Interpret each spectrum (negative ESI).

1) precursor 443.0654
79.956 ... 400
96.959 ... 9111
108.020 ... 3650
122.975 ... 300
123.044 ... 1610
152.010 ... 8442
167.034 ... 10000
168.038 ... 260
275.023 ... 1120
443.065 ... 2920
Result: Likely formula C18H20O11S ([M-H]-, ion C18H19O11S-). Energy setting: 27.5.

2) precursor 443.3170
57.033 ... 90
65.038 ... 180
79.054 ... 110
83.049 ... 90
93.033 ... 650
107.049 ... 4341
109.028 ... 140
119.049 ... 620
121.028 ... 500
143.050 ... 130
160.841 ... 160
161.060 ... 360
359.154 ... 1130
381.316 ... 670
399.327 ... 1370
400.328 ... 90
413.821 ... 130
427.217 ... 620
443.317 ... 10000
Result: Fragment formulas: 399.327 C27H43O2-, 381.316 C27H41O-. Likely formula C28H44O4 ([M-H]-, ion C28H43O4-). Energy setting: 27.5.

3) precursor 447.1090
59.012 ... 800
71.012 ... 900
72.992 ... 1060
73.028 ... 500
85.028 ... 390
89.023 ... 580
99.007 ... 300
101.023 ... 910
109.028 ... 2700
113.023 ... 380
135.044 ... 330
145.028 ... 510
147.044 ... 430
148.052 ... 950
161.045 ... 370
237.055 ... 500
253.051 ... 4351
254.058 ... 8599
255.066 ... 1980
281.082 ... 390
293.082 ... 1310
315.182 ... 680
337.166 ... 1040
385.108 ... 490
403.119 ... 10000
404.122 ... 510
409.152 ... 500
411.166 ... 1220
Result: Peaks explained: 403.119 C24H19O6-, 385.108 C24H17O5-, 293.082 C18H13O4-, 255.066 C15H11O4-, 253.051 C15H9O4-, 237.055 C15H9O3-. Ion formula probably C25H19O8-. Energy setting: 27.5.

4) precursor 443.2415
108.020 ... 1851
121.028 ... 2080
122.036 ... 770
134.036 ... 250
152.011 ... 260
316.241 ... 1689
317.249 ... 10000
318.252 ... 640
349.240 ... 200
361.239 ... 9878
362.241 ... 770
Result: Small ions: 122.036 C5H4N3O-, 108.020 C4H2N3O-. Energy setting: 27.5.

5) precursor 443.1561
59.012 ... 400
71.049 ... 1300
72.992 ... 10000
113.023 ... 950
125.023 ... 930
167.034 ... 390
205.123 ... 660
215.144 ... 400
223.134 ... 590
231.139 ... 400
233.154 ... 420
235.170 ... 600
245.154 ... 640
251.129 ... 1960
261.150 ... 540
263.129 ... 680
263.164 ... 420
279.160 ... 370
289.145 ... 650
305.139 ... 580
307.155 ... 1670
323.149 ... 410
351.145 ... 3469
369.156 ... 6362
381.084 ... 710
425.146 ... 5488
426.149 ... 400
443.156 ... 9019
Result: Fragments: 425.146 C20H25O10-, 369.156 C18H25O8-, 351.145 C18H23O7-. Ion formula C20H27O11-; adduct and structure open. Energy setting: 27.5.

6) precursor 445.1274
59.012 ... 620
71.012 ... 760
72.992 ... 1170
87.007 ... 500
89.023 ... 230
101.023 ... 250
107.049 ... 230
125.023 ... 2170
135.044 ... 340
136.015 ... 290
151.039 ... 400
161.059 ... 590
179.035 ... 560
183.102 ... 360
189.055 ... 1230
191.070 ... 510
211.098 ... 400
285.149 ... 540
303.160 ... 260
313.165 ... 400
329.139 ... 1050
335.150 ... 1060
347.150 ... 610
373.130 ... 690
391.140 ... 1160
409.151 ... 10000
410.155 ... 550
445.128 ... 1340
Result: Ion formula probably C20H26ClO9-. Energy setting: 27.5.

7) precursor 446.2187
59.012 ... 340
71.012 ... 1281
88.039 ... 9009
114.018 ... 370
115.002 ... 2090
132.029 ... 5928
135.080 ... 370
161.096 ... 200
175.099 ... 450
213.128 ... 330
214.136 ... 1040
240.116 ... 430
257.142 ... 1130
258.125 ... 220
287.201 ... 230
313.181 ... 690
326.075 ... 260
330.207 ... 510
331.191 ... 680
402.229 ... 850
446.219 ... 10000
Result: Likely formula C24H33NO7 ([M-H]-, ion C24H32NO7-). Energy setting: 27.5.

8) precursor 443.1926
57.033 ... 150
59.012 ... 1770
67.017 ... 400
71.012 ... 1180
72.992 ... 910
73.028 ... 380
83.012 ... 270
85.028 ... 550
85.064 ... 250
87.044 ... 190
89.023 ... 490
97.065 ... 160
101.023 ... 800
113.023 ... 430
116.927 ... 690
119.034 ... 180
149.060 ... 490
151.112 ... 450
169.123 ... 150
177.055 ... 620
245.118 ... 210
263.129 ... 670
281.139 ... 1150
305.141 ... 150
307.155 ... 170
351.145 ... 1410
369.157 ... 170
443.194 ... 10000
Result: Fragment formulas: 351.145 C18H23O7-, 281.139 C15H21O5-, 263.129 C15H19O4-, 245.118 C15H17O3-. Likely formula C21H32O10 ([M-H]-, ion C21H31O10-). Energy setting: 27.5.

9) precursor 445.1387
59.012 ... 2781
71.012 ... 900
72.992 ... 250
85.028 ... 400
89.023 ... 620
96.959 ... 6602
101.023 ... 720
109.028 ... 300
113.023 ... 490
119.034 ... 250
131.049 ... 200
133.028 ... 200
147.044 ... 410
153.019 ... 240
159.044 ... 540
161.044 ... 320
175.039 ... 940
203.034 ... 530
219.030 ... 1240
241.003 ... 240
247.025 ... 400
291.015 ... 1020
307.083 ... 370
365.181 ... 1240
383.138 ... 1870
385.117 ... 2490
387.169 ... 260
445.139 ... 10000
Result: Precursor loses C2H4O2 to 385.117, SO3 to 365.181. Energy setting: 27.5.

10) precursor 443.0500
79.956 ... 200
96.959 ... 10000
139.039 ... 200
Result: Reads as inorganic or metal-containing ion. Energy setting: 27.5.

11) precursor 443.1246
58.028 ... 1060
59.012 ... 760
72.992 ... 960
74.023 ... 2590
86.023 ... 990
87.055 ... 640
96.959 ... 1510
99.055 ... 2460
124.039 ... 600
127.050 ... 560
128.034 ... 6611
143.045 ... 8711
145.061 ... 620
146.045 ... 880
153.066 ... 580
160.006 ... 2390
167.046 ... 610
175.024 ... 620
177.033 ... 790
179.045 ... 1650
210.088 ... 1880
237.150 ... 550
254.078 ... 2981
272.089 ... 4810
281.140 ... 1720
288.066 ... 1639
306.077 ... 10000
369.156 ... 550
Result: Peaks explained: 306.077 C10H16N3O6S-, 272.089 C10H14N3O6-, 254.078 C10H12N3O5-, 210.088 C9H12N3O3-. Ion formula probably C17H23N4O8S-. Energy setting: 27.5.

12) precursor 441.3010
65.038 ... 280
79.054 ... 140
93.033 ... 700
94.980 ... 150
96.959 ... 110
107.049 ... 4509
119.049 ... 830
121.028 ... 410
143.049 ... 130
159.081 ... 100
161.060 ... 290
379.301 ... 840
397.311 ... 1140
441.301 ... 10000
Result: Fragments: 397.311 C27H41O2-, 379.301 C27H39O-. Ion formula probably C28H41O4-. Energy setting: 27.5.

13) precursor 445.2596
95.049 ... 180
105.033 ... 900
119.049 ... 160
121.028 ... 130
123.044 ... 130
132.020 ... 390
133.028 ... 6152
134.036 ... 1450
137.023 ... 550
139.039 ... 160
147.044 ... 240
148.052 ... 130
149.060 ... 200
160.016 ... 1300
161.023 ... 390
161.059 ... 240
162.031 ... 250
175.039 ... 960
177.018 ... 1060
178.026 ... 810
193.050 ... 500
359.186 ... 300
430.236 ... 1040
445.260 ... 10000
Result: Main product ions: 359.186 C21H27O5-, 193.050 C10H9O4-. Likely formula C26H38O6 ([M-H]-, ion C26H37O6-). Energy setting: 27.5.

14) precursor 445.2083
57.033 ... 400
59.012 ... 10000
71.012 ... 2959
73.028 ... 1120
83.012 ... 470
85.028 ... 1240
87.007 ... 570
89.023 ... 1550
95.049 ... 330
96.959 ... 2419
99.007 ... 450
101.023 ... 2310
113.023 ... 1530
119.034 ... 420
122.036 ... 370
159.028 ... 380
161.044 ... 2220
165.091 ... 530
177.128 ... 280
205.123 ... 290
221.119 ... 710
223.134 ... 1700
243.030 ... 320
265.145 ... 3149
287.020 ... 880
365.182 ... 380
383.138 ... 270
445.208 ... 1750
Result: Ion formula probably C21H33O10-. This spectrum alone may not be enough to confirm it. Energy setting: 27.5.

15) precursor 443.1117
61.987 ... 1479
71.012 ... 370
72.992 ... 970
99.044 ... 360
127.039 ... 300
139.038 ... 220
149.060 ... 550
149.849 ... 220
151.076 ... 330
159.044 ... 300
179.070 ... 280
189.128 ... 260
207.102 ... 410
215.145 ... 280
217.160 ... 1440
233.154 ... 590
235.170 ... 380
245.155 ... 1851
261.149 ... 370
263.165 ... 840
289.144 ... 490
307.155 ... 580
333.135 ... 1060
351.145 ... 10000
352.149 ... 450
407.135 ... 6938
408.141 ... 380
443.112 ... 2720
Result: Assigned ions: 407.135 C20H23O9-, 351.145 C18H23O7-, 245.155 C16H21O2-, 217.160 C15H21O-. Ion formula probably C20H24ClO9-. Energy setting: 27.5.

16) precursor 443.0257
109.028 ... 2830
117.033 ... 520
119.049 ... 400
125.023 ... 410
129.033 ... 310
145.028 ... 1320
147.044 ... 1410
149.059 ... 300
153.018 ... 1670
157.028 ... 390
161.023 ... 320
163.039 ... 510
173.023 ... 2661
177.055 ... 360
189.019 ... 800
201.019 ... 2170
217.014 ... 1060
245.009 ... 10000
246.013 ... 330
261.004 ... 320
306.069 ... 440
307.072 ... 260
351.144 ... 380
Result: Unknown. Energy setting: 27.5.

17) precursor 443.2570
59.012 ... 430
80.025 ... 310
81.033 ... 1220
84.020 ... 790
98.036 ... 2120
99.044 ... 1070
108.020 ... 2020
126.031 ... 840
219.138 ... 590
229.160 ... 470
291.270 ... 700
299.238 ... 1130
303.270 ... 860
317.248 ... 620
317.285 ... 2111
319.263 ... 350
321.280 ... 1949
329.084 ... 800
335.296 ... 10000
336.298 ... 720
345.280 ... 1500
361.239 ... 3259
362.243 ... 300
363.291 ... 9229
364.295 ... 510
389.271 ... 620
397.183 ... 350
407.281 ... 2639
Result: Likely formula C24H40O5 ([M+Cl]-, ion C24H40ClO5-). Energy setting: 27.5.
Ranked candidates for C24H40O5 [M+Cl]-: cholic acid, CC(CCC(=O)O)C1CCC2C3C(O)CC4CC(O)CCC4(C)C3CC(O)C12C 0.30 | Penixylarin C, CCCCCC(O)CCCCCCCCCCCc1cc(O)cc(O)c1C(=O)O 0.05 | 3-(4-heptadecyl-2,5-dioxofuran-3-yl)propanoic acid, CCCCCCCCCCCCCCCCCC1=C(CCC(=O)O)C(=O)OC1=O 0.04 | 3,5-dihydroxy-7-(15-hydroxyheptadecyl)benzoic acid, CCC(O)CCCCCCCCCCCCCCc1cc(O)cc(O)c1C(=O)O 0.03 | something else 0.58

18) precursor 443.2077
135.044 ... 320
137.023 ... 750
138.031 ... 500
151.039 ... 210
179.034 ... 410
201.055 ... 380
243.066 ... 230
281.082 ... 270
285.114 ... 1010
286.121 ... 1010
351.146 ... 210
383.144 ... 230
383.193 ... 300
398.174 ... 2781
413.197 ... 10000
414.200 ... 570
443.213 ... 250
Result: Fragments: 413.197 C24H29O6-, 285.114 C17H17O4-, 179.034 C9H7O4-. Ion formula probably C25H31O7-. Energy setting: 27.5.

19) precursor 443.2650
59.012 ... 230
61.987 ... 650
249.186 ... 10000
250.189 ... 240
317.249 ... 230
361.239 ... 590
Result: Fragments: 361.239 C22H33O4-, 249.186 C16H25O2-. Ion formula probably C23H39O8-. Energy setting: 27.5.

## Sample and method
Study organism: Ginkgo biloba
MS platform: Q Exactive
Title: Reference metabolome of Ginkgo biloba, several tissues, redundant spectra removed
